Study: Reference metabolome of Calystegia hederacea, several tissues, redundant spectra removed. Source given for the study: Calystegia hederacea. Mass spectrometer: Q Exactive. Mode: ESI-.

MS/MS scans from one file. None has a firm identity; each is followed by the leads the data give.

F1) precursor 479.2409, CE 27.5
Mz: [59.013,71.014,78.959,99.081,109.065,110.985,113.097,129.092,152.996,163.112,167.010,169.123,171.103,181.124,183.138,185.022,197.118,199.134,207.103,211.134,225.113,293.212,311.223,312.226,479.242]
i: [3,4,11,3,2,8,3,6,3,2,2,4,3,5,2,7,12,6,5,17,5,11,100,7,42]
ion: [null,"C3H3O2-","O3P-",null,null,"CH4O4P-",null,"C7H13O2-",null,null,null,null,null,"C11H17O2-",null,"C4H10O6P-","C11H17O3-","C11H19O3-","C12H15O3-","C12H19O3-","C12H17O4-","C18H29O3-","C18H31O4-",null,"precursor"]
Result: C22H40O9P-; most likely C22H41O9P as [M-H]-. No structure assigned. Confidence 0.73.
Chance of each structure for C22H41O9P [M-H]-: CCCCCC1OC1CC1OC1CCCCCCCC(=O)OCC(O)COP(=O)(O)OC (in silico) (15%); other (85%)

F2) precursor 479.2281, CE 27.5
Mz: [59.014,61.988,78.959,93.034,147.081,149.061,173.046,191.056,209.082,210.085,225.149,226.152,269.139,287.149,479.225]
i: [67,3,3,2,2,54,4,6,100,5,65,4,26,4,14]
ion: ["C2H3O2-",null,null,null,null,"C9H9O2-",null,"C7H11O6-","C11H13O4-",null,"C13H21O3-",null,null,null,"precursor"]
Result: Tentative composition C25H35O9-. Confidence 0.51.

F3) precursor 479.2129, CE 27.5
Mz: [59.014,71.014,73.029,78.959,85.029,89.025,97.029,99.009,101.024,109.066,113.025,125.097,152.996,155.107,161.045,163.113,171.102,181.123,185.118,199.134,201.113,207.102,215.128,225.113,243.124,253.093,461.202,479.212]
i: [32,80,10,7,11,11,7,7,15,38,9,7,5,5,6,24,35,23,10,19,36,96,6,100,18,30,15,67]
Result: Losses from the precursor: H2O to 461.202. By mass alone: 163.113 C11H15O-, 113.025 C5H5O3-, 109.066 C7H9O-, 101.024 C4H5O3-, 99.009 C4H3O3-, 89.025 C3H5O3-, 85.029 C4H5O2-, 73.029 C3H5O2-, 71.014 C3H3O2-, 59.014 C2H3O2-. Formula: undetermined. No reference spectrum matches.
